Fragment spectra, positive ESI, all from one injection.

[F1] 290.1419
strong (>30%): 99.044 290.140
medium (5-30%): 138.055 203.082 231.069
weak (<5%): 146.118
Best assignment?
Ranked ion formulas (unconfirmed): C13H24NO4S+ (score 0.84, explains 66%). If right, neutral C13H23NO4S, [M+H]+. Under C13H24NO4S+: peaks explained: 231.069 C10H15O4S+, 138.055 C7H8NO2+, 99.044 C5H7O2+. Eluted at 487 s.

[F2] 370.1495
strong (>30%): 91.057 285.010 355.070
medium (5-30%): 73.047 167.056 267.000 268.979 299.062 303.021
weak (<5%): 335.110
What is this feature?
Likely siloxane background ion. Eluted at 468 s.

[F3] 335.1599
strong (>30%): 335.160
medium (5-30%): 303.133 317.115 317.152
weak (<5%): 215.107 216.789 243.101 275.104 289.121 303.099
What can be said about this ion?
The ion is C17H23N2O5+. Eluted at 490 s.

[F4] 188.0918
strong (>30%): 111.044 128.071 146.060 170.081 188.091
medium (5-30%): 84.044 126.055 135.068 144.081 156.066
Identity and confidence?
The ion is C8H14NO4+. Eluted at 430 s.
Peaks:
m/z 188.091 C8H14NO4+ precursor
m/z 170.081 C8H12NO3+
m/z 156.066 C7H10NO3+
m/z 135.068 C8H9NO+•
m/z 128.071 C6H10NO2+
m/z 126.055 C6H8NO2+
m/z 111.044 C6H7O2+
m/z 84.044 C4H6NO+

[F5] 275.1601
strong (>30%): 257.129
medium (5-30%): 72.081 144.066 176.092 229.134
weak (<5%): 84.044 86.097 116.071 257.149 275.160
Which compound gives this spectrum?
Best ion formula, uncertain: C12H23N2O5+. Another ion of the same compound would help confirm this. Eluted at 451 s.

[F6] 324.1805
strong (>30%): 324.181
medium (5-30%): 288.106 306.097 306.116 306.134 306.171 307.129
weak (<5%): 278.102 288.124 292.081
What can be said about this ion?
Mass differences fit H2O to 306.171. Eluted at 453 s.

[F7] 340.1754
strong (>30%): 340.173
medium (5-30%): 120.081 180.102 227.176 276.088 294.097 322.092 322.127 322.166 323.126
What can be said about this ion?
Mass differences fit H2O to 322.166. By mass alone: 120.081 C8H10N+. Eluted at 455 s.

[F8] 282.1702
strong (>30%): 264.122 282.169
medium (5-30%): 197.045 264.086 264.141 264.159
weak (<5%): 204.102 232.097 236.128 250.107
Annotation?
Best ion formula, uncertain: C15H24NO4+. Eluted at 458 s.

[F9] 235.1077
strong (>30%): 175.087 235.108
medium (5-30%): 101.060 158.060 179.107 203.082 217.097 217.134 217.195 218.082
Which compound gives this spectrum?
C12H15N2O3+; most likely C12H14N2O3 as [M+H]+. No structure assigned. A better scan would help confirm this. Eluted at 460 s.
Candidates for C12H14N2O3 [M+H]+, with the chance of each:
COC(=O)C(N)CC1C(=O)Nc2ccccc21 (in silico), p=0.14
COC(=O)CC1c2ccccc2NC(=O)C1N, p=0.05
COC(=O)C1CC2c3ccccc3NOC2N1, p=0.05
COC(=O)C1CC2(O)c3ccccc3NC2N1, p=0.04
something else, p=0.72
Peaks:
m/z 235.108 C12H15N2O3+ precursor
m/z 218.082 C12H12NO3+
m/z 217.097 C12H13N2O2+
m/z 203.082 C11H11N2O2+
m/z 179.107 C11H15O2+
m/z 175.087 C10H11N2O+
m/z 158.060 C10H8NO+
m/z 101.060 C5H9O2+

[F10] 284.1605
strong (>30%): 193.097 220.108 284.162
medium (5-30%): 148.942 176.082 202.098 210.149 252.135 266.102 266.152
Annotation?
Best ion formula, uncertain: C13H22N3O4+. Another ion of the same compound would help confirm this. Eluted at 468 s.
Peaks:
m/z 284.162 C13H22N3O4+ precursor
m/z 252.135 C12H18N3O3+
m/z 220.108 C11H14N3O2+
m/z 210.149 C12H20NO2+
m/z 202.098 C11H12N3O+
m/z 193.097 C10H13N2O2+

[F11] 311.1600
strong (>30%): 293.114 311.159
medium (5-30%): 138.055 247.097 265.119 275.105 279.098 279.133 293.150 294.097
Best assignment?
The ion is C15H23N2O5+. Another ion of the same compound would help confirm this. Eluted at 456 s.

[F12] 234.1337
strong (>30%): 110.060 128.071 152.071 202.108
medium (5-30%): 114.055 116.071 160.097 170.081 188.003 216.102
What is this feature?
Tentatively N-(4-hydroxy-5,6-dimethoxy-2-methyloxan-3-yl)acetamide, COC1OC(C)C(NC(C)=O)C(O)C1OC or a related isomer (C10H19NO5, [M+H]+). Class: Organooxygen compounds. Eluted at 469 s.
Peaks:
m/z 202.108 C9H16NO4+
m/z 170.081 C8H12NO3+
m/z 160.097 C7H14NO3+
m/z 152.071 C8H10NO2+
m/z 128.071 C6H10NO2+
m/z 116.071 C5H10NO2+
m/z 114.055 C5H8NO2+
m/z 110.060 C6H8NO+

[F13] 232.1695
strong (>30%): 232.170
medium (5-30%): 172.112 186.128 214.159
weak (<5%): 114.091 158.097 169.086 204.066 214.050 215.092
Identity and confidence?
C15H22NO+; most likely C15H21NO as [M+H]+. No structure assigned. Eluted at 478 s.
Peaks:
m/z 232.170 C15H22NO+ precursor
m/z 214.159 C15H20N+
m/z 186.128 C13H16N+
m/z 172.112 C12H14N+
m/z 158.097 C11H12N+
m/z 114.091 C6H12NO+

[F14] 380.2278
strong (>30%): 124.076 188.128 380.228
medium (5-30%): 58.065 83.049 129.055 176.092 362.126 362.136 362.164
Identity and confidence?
Best ion formula, uncertain: C17H34NO8+. Eluted at 438 s.
Peaks:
m/z 380.228 C17H34NO8+ precursor
m/z 188.128 C9H18NO3+
m/z 176.092 C7H14NO4+
m/z 129.055 C6H9O3+
m/z 124.076 C7H10NO+
m/z 83.049 C5H7O+
m/z 58.065 C3H8N+

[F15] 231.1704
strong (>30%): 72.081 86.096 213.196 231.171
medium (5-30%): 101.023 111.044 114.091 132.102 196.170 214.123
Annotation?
C11H23N2O3+; most likely C11H22N2O3 as [M+H]+. No structure assigned. Class: Carboxylic acids and derivatives. Eluted at 431 s.
Peaks:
m/z 231.171 C11H23N2O3+ precursor
m/z 132.102 C6H14NO2+
m/z 114.091 C6H12NO+
m/z 111.044 C6H7O2+
m/z 101.023 C4H5O3+
m/z 86.096 C5H12N+
m/z 72.081 C4H10N+

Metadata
Listed for the study as a whole: Synechococcus, environmental samples
Acquired on: Q Exactive HF
Preparation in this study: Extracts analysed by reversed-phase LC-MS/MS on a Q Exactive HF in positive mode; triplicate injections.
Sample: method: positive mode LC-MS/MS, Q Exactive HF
Dataset: DOM Interlab-LCMS 2021 - Lab24
Keywords: InterLab Study, DOM
Accession: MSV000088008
